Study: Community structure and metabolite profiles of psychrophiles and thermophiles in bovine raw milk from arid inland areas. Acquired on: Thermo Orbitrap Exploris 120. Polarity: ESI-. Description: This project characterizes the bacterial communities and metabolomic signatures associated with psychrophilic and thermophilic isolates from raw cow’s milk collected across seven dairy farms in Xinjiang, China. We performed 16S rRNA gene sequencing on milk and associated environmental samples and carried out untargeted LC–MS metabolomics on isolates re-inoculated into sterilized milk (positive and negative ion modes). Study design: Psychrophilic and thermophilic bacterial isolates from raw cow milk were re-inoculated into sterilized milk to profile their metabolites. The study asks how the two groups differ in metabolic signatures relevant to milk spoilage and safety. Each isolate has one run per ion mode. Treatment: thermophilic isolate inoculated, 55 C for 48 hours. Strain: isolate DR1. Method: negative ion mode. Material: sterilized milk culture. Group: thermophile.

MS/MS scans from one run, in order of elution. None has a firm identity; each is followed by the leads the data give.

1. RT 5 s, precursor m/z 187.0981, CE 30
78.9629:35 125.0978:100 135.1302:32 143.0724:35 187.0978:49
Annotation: Likely formula C9H16O4 ([M-H]-, ion C9H15O4-). Confidence 0.81. The spectrum may be mixed.
Peaks:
- 125.0978 = C8H13O-
- 143.0724 = C7H11O3-
- 187.0978 = C9H15O4- precursor
Structure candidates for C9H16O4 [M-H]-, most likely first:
- 0.36 Azelaic acid, O=C(O)CCCCCCCC(=O)O
- 0.64 not listed

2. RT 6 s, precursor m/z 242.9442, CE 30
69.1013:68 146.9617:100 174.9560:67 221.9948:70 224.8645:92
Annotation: Likely inorganic or metal-containing ion. Confidence 0.65. The spectrum may be mixed.

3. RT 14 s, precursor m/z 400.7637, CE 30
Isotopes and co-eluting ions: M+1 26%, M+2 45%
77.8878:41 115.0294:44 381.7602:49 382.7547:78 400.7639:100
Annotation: Likely inorganic or metal-containing ion. Confidence 0.65.

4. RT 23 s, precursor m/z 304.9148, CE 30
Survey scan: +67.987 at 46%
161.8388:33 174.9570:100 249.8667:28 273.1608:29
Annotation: Likely inorganic or metal-containing ion. Confidence 0.65.

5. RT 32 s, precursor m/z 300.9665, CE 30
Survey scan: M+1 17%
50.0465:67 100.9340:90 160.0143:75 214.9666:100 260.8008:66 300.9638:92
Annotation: Likely inorganic or metal-containing ion. Confidence 0.65.

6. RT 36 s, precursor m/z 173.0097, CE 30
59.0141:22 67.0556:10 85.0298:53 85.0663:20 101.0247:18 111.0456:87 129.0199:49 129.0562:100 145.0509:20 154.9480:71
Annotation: Likely formula C6H6O6 ([M-H]-, ion C6H5O6-). Much of the strong signal is not assigned to this ion. The spectrum may be mixed.

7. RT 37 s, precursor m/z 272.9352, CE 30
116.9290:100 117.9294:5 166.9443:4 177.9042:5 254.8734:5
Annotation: Likely inorganic or metal-containing ion. Confidence 0.80. The spectrum may be mixed.

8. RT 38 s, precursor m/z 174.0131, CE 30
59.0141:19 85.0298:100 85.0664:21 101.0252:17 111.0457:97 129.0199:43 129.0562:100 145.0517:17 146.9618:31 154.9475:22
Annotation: The ion is C6H5O6-. What was isolated is the M+1 isotope of that ion. The spectrum may be mixed.
